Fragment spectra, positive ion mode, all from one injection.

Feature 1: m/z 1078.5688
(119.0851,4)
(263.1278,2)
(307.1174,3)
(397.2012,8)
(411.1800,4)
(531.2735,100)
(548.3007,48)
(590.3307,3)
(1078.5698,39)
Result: Tentative composition C66H80NO12+. Another ion of the same compound would help confirm this. Much of the strong signal is not assigned to this ion. Elutes at 127 s.

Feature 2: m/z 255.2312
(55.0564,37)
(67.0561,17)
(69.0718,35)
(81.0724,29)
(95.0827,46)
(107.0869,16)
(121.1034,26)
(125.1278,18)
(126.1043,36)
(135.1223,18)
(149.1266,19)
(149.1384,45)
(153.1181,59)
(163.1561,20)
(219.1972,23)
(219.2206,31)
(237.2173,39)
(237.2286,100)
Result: Tentative composition C16H31O2+. Elutes at 127 s.

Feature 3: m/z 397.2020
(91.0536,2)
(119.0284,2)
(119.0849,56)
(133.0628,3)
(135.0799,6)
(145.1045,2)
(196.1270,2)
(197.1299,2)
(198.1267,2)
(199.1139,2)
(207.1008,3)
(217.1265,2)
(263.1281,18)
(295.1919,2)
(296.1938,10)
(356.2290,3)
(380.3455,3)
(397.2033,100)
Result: Tentative composition C24H29O5+. Confidence 0.66. Elutes at 128 s.
Peak assignments: 119.0849 C9H11+; 135.0799 C9H11O+; 207.1008 C12H15O3+; 263.1281 C15H19O4+; 397.2033 precursor
Structure candidates for C24H30O6 [M+H-H2O]+, most likely first: Dimethyldibenzylidene sorbitol, Cc1ccc(C2OC3COC(c4ccc(C)c(C)c4)OC3C(C(O)CO)O2)cc1C, p=0.17; not listed, p=0.83

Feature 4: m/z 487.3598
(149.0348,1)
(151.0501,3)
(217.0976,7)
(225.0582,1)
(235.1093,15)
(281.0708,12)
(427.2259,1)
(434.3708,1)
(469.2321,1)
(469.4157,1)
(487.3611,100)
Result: Ion formula C25H52NaO7+; adduct and structure open. Another ion of the same compound would help confirm this. Elutes at 128 s.

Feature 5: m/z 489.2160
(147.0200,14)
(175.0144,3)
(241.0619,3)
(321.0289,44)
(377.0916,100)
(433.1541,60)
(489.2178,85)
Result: Tentative composition C23H39O7P2+. Another ion of the same compound would help confirm this. Confidence 0.67. Elutes at 128 s.
Peak assignments: 147.0200 C5H8O3P+; 321.0289 C11H15O7P2+; 377.0916 C15H23O7P2+; 433.1541 C19H31O7P2+ loss of C4H8; 489.2178 precursor

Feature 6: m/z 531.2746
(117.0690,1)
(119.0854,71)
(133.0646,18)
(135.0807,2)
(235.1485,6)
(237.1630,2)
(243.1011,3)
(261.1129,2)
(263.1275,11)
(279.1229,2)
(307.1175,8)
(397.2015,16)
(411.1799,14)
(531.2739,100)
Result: Tentative composition C33H39O6+. Another ion of the same compound would help confirm this. Confidence 0.88. Elutes at 129 s.
Peak assignments: 119.0854 C9H11+; 133.0646 C9H9O+; 235.1485 C18H19+; 243.1011 C15H15O3+; 263.1275 C15H19O4+; 307.1175 C16H19O6+; 397.2015 C24H29O5+; 411.1799 C24H27O6+; 531.2739 precursor

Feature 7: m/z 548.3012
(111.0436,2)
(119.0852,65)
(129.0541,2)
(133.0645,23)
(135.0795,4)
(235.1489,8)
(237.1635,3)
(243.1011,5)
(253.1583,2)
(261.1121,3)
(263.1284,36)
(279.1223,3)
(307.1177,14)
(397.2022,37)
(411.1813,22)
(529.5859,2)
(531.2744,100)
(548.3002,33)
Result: Tentative composition C33H42NO6+. Confidence 0.90. Elutes at 129 s.
Peak assignments: 119.0852 C9H11+; 133.0645 C9H9O+; 235.1489 C18H19+; 243.1011 C15H15O3+; 263.1284 C15H19O4+; 307.1177 C16H19O6+; 411.1813 C24H27O6+; 531.2744 C33H39O6+ loss of NH3; 548.3002 precursor

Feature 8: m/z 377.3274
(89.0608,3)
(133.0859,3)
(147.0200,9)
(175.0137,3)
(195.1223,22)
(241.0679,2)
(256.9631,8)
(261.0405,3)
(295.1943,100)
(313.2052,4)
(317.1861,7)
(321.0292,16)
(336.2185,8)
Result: Tentative composition C21H45O5+. A better scan would help confirm this. Elutes at 130 s.

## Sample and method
Species: Homo sapiens
Material: plasma
Clinical group: Pre-diabetic
Method: reversed-phase LC-MS QTOF positive mode
Neuropathy: Neuropathy
Title: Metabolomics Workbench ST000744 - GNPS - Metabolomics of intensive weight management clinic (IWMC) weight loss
